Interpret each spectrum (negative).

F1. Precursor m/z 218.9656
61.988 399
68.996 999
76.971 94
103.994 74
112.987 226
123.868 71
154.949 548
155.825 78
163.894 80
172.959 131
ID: Ion formula probably C3H2ClF6O2-. A better scan would help confirm this. Some main peaks are unassigned, so the spectrum may be mixed. RT 2.7 min. CE 53.

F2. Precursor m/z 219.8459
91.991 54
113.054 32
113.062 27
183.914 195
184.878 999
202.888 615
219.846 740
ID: Likely inorganic or metal-containing ion. Confidence 0.80. RT 3.1 min. CE 53.

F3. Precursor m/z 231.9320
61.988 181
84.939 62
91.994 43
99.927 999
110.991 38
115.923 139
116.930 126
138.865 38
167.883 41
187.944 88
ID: Likely inorganic or metal-containing ion. Confidence 0.80. RT 2.3 min. CE 53.

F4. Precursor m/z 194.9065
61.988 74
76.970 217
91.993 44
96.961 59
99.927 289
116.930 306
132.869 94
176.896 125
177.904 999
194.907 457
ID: Likely inorganic or metal-containing ion. Confidence 0.80. RT 2.5 min. CE 53.

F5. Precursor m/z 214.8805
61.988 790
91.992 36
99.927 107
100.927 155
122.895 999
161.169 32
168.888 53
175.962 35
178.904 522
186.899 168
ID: Likely inorganic or metal-containing ion. Confidence 0.80. RT 3.3 min. CE 53.

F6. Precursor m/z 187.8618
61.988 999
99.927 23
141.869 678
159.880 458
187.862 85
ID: Likely inorganic or metal-containing ion. Confidence 0.80. RT 2.5 min. CE 53.

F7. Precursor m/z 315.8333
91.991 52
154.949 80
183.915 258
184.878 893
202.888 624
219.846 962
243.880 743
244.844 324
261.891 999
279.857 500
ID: Likely inorganic or metal-containing ion. Confidence 0.80. RT 2.4 min. CE 53.

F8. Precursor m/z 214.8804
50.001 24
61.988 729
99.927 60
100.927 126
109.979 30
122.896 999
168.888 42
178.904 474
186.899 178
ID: Likely inorganic or metal-containing ion. Confidence 0.80. RT 2.4 min. CE 53.

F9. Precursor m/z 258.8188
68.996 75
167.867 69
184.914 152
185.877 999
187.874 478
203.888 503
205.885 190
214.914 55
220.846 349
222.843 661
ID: Likely inorganic or metal-containing ion. Confidence 0.80. RT 2.5 min. CE 53.

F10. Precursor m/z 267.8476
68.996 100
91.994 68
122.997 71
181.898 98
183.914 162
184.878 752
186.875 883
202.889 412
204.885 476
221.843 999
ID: Likely inorganic or metal-containing ion. Confidence 0.80. RT 3.0 min. CE 53.

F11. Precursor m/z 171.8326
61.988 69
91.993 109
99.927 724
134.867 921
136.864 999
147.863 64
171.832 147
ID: Likely inorganic or metal-containing ion. Confidence 0.80. RT 2.5 min. CE 53.

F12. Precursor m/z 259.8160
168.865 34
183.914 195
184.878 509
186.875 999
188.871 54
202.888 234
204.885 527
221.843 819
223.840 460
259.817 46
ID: Likely inorganic or metal-containing ion. Confidence 0.80. RT 2.6 min. CE 53.

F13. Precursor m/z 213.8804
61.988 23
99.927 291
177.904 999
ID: Likely inorganic or metal-containing ion. Confidence 0.80. RT 2.3 min. CE 53.

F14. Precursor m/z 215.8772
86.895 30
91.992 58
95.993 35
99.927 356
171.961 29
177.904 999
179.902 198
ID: Likely inorganic or metal-containing ion. Confidence 0.80. RT 2.3 min. CE 53.

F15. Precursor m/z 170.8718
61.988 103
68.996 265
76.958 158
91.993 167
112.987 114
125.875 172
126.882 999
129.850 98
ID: Likely inorganic or metal-containing ion. Confidence 0.80. RT 2.3 min. CE 53.

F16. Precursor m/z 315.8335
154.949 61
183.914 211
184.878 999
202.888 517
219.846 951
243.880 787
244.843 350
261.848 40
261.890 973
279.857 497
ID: Likely inorganic or metal-containing ion. Confidence 0.80. RT 3.1 min. CE 53.

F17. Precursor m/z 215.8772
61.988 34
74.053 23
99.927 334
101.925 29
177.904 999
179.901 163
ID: Likely inorganic or metal-containing ion. Confidence 0.80. RT 2.8 min. CE 53.

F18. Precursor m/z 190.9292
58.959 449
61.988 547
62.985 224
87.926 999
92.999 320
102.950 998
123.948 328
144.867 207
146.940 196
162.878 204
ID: Likely inorganic or metal-containing ion. Confidence 0.80. RT 2.4 min. CE 53.

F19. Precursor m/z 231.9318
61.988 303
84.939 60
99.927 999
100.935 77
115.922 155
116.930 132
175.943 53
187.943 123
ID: Likely inorganic or metal-containing ion. Confidence 0.80. RT 3.1 min. CE 53.

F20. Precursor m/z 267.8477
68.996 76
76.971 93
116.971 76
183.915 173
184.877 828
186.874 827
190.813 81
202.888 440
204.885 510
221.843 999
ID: Likely inorganic or metal-containing ion. Confidence 0.80. RT 2.6 min. CE 53.

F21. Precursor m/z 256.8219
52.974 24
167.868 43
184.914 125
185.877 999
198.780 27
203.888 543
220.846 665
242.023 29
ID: Likely inorganic or metal-containing ion. Confidence 0.80. RT 2.4 min. CE 53.

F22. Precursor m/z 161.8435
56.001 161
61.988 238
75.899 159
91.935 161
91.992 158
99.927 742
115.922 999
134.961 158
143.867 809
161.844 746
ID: Likely inorganic or metal-containing ion. Confidence 0.80. RT 3.0 min. CE 53.

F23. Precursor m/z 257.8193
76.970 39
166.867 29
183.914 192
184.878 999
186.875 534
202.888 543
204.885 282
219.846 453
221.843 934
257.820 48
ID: Likely inorganic or metal-containing ion. Confidence 0.80. RT 2.5 min. CE 53.

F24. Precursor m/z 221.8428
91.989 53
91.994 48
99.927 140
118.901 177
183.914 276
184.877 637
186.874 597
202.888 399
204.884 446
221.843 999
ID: Likely inorganic or metal-containing ion. Confidence 0.80. RT 2.4 min. CE 53.

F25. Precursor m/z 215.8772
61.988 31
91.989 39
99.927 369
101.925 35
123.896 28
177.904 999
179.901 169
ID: Likely inorganic or metal-containing ion. Confidence 0.80. RT 3.2 min. CE 53.

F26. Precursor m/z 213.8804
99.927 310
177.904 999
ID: Likely inorganic or metal-containing ion. Confidence 0.80. RT 3.2 min. CE 53.

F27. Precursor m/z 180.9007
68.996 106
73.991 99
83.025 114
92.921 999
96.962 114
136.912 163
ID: Precursor loses CO2 to 136.912. Formula: undetermined. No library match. RT 2.8 min. CE 53.

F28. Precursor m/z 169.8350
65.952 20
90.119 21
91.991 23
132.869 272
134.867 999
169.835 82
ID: Likely inorganic or metal-containing ion. Confidence 0.80. RT 2.4 min. CE 53.

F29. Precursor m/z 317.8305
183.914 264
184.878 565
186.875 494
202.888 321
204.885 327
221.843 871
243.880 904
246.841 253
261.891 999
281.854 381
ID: Likely inorganic or metal-containing ion. Confidence 0.80. RT 2.5 min. CE 53.

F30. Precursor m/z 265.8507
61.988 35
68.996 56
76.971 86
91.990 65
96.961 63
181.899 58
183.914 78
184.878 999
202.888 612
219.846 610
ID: Likely inorganic or metal-containing ion. Confidence 0.80. RT 2.5 min. CE 53.

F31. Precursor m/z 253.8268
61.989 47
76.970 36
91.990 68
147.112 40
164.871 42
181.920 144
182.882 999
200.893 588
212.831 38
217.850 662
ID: Likely inorganic or metal-containing ion. Confidence 0.80. RT 2.5 min. CE 53.

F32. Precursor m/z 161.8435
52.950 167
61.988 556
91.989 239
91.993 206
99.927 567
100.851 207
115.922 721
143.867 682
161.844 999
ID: Likely inorganic or metal-containing ion. Confidence 0.80. RT 2.6 min. CE 53.

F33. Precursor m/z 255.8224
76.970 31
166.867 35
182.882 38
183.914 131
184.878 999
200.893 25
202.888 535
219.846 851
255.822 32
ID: Likely inorganic or metal-containing ion. Confidence 0.80. RT 2.5 min. CE 53.

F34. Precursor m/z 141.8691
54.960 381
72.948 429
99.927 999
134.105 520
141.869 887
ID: Likely inorganic or metal-containing ion. Confidence 0.65. RT 2.6 min. CE 53.

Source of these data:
Instrument: Thermo Q Exactive Orbitrap
Sample: run type: blank
Project: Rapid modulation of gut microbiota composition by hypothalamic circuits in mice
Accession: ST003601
